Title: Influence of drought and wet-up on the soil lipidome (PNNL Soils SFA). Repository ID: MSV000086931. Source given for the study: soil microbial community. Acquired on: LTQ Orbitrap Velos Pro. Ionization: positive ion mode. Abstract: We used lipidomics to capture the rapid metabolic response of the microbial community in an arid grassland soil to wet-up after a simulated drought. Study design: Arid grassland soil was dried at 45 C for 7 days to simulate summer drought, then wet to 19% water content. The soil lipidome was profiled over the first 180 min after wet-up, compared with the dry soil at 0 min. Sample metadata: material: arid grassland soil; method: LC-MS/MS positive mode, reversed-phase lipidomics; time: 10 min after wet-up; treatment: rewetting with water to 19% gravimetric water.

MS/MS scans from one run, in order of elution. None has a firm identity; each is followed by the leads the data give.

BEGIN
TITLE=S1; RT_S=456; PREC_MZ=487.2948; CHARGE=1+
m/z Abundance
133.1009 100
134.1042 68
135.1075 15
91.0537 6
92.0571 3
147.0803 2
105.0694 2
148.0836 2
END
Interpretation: Candidate ion formulas, none certain: C31H39N2O3+ 0.32. Low-mass fragments fit 133.1009 C10H13+, 91.0537 C7H7+.

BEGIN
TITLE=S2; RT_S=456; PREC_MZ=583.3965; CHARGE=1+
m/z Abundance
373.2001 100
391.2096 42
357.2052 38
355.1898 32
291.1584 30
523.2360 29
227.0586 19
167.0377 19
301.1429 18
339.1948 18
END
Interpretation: Candidate ion formulas, none certain: C36H55O6+ 0.44.

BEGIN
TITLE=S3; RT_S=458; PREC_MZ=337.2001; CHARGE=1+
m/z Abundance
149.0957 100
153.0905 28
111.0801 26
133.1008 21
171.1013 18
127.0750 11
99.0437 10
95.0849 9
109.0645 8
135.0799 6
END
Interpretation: Candidate ion formulas, none certain: C19H29O5+ 0.77. Low-mass fragments fit 149.0957 C10H13O+, 133.1008 C10H13+, 111.0801 C7H11O+.

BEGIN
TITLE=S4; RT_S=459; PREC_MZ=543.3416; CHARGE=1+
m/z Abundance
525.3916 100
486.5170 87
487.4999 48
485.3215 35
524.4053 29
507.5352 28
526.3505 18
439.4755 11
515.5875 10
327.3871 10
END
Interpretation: Best ion formula, uncertain: C31H47N2O6+. A better scan would help confirm this. Much of the strong signal is not assigned to this ion.

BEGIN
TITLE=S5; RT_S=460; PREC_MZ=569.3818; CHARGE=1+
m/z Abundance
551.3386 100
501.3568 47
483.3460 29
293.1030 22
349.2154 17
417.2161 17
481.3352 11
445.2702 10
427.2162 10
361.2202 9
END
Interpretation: Composition C35H53O6+; not identified further. A better scan would help confirm this. Much of the strong signal is not assigned to this ion.

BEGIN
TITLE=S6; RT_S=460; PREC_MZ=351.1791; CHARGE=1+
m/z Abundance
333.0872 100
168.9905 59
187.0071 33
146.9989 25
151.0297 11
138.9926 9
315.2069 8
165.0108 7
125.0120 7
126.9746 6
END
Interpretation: Composition C19H27O6+; not identified further. A better scan would help confirm this. Much of the strong signal is not assigned to this ion.

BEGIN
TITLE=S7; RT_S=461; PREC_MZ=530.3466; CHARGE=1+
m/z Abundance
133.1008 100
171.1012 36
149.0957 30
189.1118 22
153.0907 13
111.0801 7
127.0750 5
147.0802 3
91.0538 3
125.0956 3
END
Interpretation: Ion C31H48NO6+, likely [M+NH4]+ of C31H44O6; structure open. Likely class: Benzene and substituted derivatives. (p = 0.88)

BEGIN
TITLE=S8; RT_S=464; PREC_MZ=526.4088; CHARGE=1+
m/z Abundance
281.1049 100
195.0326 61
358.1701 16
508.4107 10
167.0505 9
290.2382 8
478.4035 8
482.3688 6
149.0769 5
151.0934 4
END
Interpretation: Composition C30H56NO6+; not identified further. A better scan would help confirm this.
